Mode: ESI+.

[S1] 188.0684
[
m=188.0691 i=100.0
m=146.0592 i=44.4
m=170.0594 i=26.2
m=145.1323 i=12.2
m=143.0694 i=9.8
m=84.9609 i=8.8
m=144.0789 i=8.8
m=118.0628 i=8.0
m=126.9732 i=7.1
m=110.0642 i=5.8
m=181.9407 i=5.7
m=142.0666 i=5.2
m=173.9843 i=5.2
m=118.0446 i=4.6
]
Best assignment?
Low-mass fragments fit 144.0789 C10H10N+, 143.0694 C7H11O3+. It comes off at 140 s.

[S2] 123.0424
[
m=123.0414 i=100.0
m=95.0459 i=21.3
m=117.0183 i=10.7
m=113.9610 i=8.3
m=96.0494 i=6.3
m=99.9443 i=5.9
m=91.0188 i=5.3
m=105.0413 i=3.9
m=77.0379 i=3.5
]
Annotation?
Mass differences fit CO to 95.0459. Low-mass fragments fit 77.0379 C6H5+. It comes off at 155 s.

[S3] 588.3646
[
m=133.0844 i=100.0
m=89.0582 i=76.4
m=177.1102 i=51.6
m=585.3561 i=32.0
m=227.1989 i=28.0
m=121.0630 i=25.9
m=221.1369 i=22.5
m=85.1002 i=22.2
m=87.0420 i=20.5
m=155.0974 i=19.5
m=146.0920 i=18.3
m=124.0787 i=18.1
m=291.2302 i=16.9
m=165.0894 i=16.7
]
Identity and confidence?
Low-mass fragments fit 89.0582 C4H9O2+, 85.1002 C6H13+. It comes off at 375 s.

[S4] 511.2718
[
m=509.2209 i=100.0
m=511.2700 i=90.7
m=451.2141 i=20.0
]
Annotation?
Best ion formula, uncertain: C21H44NaO12+. Another ion of the same compound would help confirm this. It comes off at 180 s.

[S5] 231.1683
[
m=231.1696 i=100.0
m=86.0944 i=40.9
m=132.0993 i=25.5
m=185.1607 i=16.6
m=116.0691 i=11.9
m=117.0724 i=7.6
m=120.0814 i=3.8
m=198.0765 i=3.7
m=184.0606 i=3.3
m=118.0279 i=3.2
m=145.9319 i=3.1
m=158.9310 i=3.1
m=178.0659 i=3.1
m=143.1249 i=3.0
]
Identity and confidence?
Mass differences fit CH2O2 to 185.1607. Low-mass fragments fit 116.0691 C5H10NO2+. It comes off at 141 s.

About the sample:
Species: Homo sapiens
Instrument: maXis
Study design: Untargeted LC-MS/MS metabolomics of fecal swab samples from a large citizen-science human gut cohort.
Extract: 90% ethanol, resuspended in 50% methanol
Clinical group: unhealthy (not otherwise specified)
Material: feces
Study: AmericanGut3K dataset
